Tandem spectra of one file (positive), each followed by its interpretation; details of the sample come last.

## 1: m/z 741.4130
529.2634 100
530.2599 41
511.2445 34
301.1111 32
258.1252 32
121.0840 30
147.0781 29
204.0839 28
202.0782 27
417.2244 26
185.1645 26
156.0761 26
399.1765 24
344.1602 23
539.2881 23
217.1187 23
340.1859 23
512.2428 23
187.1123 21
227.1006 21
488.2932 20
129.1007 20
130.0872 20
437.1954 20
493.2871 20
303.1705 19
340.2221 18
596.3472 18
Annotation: Fragments with one fitting formula: 156.0761 C6H10N3O2+, 130.0872 C6H12NO2+. Eluted at 214 s.

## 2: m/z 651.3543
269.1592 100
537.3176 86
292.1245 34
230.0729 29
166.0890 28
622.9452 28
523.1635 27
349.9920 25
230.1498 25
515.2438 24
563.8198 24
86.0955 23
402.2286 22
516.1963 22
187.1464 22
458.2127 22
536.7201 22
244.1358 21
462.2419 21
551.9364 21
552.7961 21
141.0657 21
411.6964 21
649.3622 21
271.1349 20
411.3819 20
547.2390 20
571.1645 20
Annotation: Fragments with one fitting formula: 141.0657 C6H9N2O2+, 86.0955 C5H12N+. Commonly read as 86.0955 (leucine or isoleucine immonium), though other structures fit. Eluted at 252 s.

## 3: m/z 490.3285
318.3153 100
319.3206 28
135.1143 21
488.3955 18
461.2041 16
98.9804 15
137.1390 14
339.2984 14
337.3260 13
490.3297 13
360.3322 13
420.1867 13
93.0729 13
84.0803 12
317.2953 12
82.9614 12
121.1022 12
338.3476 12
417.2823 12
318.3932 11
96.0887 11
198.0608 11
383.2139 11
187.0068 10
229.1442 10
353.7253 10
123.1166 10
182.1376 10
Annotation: Fragments with one fitting formula: 123.1166 C9H15+, 84.0803 C5H10N+. Candidate ion formulas, none certain: C23H50NNaO6P+ (42% of fragment height). Eluted at 437 s.

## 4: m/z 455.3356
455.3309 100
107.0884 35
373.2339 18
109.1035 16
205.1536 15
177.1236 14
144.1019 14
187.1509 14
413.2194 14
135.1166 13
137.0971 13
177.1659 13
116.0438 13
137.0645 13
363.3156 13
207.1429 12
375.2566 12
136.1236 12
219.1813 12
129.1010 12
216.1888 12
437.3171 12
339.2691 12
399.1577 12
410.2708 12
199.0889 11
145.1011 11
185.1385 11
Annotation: Fragments with one fitting formula: 145.1011 C11H13+, 135.1166 C10H15+. Eluted at 458 s.

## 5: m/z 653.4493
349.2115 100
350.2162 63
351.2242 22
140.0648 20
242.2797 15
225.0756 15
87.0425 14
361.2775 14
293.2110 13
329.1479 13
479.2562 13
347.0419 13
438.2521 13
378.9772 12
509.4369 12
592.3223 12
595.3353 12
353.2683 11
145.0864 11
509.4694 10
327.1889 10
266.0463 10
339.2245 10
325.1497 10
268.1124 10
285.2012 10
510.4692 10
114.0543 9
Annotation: Fragments with one fitting formula: 145.0864 C7H13O3+, 114.0543 C5H8NO2+. Eluted at 515 s.

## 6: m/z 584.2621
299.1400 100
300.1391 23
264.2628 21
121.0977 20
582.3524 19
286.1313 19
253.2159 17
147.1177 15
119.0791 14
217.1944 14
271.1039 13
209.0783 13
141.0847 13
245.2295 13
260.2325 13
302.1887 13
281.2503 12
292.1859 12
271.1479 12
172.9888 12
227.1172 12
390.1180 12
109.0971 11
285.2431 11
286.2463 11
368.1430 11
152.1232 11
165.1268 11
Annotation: Fragments with one fitting formula: 147.1177 C11H15+. Eluted at 584 s.

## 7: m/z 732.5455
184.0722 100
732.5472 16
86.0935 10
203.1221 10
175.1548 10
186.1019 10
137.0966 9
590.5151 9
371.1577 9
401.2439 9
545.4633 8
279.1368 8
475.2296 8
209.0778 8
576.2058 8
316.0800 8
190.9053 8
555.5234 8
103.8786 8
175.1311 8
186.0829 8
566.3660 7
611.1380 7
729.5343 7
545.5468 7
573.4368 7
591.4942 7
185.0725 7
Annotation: Fragments with one fitting formula: 137.0966 C9H13O+. Eluted at 628 s.

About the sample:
Species: Mus musculus
MS platform: maXis
Preparation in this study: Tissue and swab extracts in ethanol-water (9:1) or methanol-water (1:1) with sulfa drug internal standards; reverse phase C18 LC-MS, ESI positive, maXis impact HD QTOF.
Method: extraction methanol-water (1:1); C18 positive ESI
Extract: methanol-water (1:1)
Genotype: specific pathogen free
Sex: female
Health: healthy
Title: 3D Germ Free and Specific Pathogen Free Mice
